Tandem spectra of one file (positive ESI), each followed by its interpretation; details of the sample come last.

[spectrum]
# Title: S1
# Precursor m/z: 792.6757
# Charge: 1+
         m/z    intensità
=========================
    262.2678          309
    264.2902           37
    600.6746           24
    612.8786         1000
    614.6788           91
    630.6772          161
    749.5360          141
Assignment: Ion formula probably C48H90NO7+. A better scan would help confirm this. Some main peaks are unassigned, so the spectrum may be mixed. Eluted at 23.9 min.

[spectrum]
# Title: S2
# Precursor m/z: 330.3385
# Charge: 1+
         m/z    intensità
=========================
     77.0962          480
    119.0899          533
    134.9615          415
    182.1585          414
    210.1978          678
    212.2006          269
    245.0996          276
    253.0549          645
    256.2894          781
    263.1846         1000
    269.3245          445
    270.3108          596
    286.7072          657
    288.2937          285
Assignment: Ion formula probably C20H44NO2+. Some main peaks are unassigned, so the spectrum may be mixed. Eluted at 23.9 min.

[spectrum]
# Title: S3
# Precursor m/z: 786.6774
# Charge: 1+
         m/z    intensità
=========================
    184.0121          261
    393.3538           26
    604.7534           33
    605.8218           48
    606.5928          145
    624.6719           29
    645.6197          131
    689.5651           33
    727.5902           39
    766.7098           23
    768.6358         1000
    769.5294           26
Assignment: Ion formula probably C46H90NO8+. The selected precursor is its M+2 isotope peak. Eluted at 23.8 min.

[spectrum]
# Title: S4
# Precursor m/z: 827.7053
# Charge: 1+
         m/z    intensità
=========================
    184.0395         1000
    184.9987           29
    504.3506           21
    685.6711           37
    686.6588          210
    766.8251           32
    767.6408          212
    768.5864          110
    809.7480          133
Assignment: A weak lead: SM 43:2;O2, C48H95N2O6P, [M+H]+. A better scan would help confirm this. Eluted at 23.9 min.

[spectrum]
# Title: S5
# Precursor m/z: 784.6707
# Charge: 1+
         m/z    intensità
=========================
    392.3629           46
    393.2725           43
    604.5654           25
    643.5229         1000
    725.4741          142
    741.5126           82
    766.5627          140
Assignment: Ion formula probably C46H90NO8+. A better scan would help confirm this. Some main peaks are unassigned, so the spectrum may be mixed. Eluted at 23.9 min.

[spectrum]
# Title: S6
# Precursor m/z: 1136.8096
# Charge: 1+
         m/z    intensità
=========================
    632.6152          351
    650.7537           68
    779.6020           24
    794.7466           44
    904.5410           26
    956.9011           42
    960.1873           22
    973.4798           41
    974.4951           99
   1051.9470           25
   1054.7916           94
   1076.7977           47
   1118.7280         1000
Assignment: Ion formula probably C60H114NO18+. A better scan would help confirm this. Some main peaks are unassigned, so the spectrum may be mixed. Eluted at 23.9 min.

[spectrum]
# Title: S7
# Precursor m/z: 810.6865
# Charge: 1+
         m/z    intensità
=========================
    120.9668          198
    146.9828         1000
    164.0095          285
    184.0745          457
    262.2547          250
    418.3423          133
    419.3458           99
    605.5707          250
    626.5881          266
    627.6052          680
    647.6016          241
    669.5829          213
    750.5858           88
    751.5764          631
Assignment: No annotation. Eluted at 23.8 min.

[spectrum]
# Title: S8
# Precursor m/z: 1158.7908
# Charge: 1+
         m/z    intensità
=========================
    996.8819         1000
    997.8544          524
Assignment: Ion formula probably C60H113NNaO18+. Another ion of the same compound would help confirm this. Eluted at 23.9 min.

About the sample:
Organism: Homo sapiens
MS platform: LTQ Orbitrap Velos
Treatment: viral protein orf7a plasmid
Strain: HEK293T
Material: cells
Time: 48 h
Project: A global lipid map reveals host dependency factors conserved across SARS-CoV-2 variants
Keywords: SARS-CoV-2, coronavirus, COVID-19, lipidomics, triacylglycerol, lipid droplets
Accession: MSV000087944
